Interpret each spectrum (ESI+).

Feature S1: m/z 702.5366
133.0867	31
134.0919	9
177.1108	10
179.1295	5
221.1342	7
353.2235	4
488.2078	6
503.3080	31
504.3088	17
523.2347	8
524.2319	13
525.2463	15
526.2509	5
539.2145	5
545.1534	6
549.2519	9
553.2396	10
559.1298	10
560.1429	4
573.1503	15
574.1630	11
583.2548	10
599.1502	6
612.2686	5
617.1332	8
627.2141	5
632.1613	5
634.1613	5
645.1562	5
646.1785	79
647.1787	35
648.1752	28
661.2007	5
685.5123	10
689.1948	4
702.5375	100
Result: Ion C35H76NO12+, likely [M+NH4]+ of C35H72O12; structure open. Much of the strong signal is not assigned to this ion. Eluted at 416 s.

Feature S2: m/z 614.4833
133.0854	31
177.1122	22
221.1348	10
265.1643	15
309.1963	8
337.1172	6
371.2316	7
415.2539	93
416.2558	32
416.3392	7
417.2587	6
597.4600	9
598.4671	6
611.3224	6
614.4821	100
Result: Ion C31H68NO10+, likely [M+NH4]+ of C31H64O10; structure open. Eluted at 418 s.
Peak formulas, by exact mass: m/z 133.0854 C6H13O3+; m/z 177.1122 C8H17O4+; m/z 265.1643 C12H25O6+; m/z 415.2539 C18H39O10+; m/z 597.4600 C31H65O10+ (NH3 lost); m/z 614.4821 C31H68NO10+ precursor
Structure candidates for C31H64O10 [M+NH4]+, most likely first: CCCCCCCCCCCCCOCCOCCOCCOCCOCCOCCOCCOCCOCCO: 0.05; CCCCCCCC(CCCCC)OCCOCCOCCOCCOCCOCCOCCOCCOCCO: 0.05; CCCCCCCCCCCC(C)OCCOCCOCCOCCOCCOCCOCCOCCOCCO (in silico): 0.03; other: 0.87

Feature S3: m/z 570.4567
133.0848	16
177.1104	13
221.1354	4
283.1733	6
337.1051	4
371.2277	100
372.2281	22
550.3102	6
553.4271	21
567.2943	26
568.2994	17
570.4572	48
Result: Ion C29H64NO9+, likely [M+NH4]+ of C29H60O9; structure open. This scan alone may not settle the call. Eluted at 420 s.
Peak formulas, by exact mass: m/z 133.0848 C6H13O3+; m/z 283.1733 C12H27O7+; m/z 371.2277 C16H35O9+; m/z 553.4271 C29H61O9+ (NH3 lost); m/z 570.4572 C29H64NO9+ precursor
Structure candidates for C29H60O9 [M+NH4]+, most likely first: CCCCCCCCCCCC(C)OCCOCCOCCOCCOCCOCCOCCOCCO: 0.19; CCCCCCCCCCCCCOCCOCCOCCOCCOCCOCCOCCOCCO: 0.05; other: 0.76

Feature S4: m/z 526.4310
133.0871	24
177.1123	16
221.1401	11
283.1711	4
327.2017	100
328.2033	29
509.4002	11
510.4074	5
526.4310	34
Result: Ion C27H60NO8+, likely [M+NH4]+ of C27H56O8; structure open. This scan alone may not settle the call. Eluted at 423 s.
Peak formulas, by exact mass: m/z 327.2017 C14H31O8+; m/z 526.4310 C27H60NO8+ precursor
Structure candidates for C27H56O8 [M+NH4]+, most likely first: CCCCCCCCCCCCCOCCOCCOCCOCCOCCOCCOCCO: 0.15; CCCCCCCCCCCC(C)OCCOCCOCCOCCOCCOCCOCCO (in silico): 0.08; other: 0.77

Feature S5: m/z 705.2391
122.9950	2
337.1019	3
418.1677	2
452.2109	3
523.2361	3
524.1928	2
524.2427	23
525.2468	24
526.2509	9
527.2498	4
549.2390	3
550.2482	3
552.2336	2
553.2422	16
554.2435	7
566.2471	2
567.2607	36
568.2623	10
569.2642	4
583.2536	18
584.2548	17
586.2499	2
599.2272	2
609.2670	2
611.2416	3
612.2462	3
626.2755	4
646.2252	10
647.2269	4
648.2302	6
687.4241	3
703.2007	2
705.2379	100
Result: Formula candidates: C35H40ClF2N2O9+ (97% of fragment height). Top candidate: [M+H]+ of C35H39ClF2N2O9. Assuming C35H40ClF2N2O9+: peaks explained: 609.2670 C35H39F2O7+, 586.2499 C33H39ClF2NO4+, 584.2548 C33H40ClFNO5+, 122.9950 C2H4ClN2O2+. Eluted at 448 s.

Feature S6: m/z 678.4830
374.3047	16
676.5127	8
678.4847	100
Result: Tentative composition C37H70NNaO6P+. This scan alone may not settle the call. Eluted at 453 s.

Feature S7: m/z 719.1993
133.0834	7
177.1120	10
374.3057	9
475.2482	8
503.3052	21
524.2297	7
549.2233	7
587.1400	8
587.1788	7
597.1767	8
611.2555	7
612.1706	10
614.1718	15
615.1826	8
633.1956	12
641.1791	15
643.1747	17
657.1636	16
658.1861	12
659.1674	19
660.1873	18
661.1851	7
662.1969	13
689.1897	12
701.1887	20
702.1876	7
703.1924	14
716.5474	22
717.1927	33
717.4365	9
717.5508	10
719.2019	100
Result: Losses from the precursor: H2O to 701.1887, CH2O to 689.1897, C3H2O3 to 633.1956. Eluted at 454 s.

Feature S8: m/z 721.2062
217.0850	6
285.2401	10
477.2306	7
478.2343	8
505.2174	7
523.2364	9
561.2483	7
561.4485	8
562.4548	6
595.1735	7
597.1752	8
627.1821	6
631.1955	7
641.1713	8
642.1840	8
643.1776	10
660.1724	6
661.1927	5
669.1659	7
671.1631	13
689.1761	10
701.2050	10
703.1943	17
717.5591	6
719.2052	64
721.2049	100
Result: Losses from the precursor: H2O to 703.1943, CH4O to 689.1761. Eluted at 469 s.

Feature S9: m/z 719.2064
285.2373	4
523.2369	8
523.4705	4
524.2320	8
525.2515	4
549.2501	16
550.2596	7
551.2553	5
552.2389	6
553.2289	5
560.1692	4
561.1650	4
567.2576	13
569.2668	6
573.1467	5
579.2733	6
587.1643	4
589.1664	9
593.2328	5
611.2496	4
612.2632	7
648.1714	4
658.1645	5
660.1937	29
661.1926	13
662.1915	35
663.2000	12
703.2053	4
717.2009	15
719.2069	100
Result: Losses from the precursor: C5H8O4 to 587.1643, C6H10O4 to 573.1467. Eluted at 511 s.

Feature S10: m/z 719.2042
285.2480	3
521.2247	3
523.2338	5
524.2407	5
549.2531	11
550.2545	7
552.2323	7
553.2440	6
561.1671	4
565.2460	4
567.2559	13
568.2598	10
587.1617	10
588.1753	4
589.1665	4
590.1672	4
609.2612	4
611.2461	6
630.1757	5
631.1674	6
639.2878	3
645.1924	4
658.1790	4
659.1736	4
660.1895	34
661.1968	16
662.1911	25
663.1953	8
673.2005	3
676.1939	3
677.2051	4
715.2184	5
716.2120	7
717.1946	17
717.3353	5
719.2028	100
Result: Losses from the precursor: CH2O2 to 673.2005, C5H8O4 to 587.1617. Eluted at 513 s.

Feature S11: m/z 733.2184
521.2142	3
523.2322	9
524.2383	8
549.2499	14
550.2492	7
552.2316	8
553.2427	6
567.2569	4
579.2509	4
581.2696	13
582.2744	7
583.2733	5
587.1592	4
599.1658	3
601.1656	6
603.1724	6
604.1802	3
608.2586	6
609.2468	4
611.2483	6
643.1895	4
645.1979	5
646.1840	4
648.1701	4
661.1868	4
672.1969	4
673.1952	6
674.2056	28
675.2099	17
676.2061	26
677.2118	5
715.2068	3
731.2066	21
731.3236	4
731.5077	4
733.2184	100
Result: Losses from the precursor: H2O to 715.2068, C2H4O2 to 673.1952, C6H10O4 to 587.1592. Eluted at 544 s.

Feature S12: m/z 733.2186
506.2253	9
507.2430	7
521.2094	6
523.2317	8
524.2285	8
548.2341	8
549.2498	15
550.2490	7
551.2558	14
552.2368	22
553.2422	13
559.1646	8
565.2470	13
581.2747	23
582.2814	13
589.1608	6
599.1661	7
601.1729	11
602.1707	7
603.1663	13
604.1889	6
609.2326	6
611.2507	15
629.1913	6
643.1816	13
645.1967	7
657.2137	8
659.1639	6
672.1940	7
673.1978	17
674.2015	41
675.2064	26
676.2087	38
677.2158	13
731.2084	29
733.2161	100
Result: Losses from the precursor: C2H4O2 to 673.1978, C5H8O4 to 601.1729. Eluted at 548 s.

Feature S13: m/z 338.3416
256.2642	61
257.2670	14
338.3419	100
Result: [M+H]+ of C22H43NO; probably N-cyclohexylhexadecanamide, CCCCCCCCCCCCCCCC(=O)NC1CCCCC1 or a near isomer. Eluted at 584 s.
Peak formulas, by exact mass: m/z 256.2642 C16H34NO+ (C6H10 lost); m/z 338.3419 C22H44NO+ precursor
Structure candidates for C22H43NO [M+H]+, most likely first: N-cyclohexylhexadecanamide, CCCCCCCCCCCCCCCC(=O)NC1CCCCC1: 0.75; other: 0.25

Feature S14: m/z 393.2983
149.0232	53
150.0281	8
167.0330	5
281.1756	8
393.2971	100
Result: Ion C22H42NaO4+, likely [M+Na]+ of C22H42O4; structure open. Eluted at 596 s.

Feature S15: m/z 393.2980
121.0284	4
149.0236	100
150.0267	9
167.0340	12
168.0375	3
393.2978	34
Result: Ion C22H42NaO4+, likely [M+Na]+ of C22H42O4; structure open. Eluted at 597 s.

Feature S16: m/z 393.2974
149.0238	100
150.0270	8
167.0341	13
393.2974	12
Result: Ion C22H42NaO4+, likely [M+Na]+ of C22H42O4; structure open. Eluted at 600 s.

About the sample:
Species: Cyanobacteria
MS platform: maXis
Project: Cyanobacteria Plate 32 33 34
Keywords: cyanobacterial extracts
Repository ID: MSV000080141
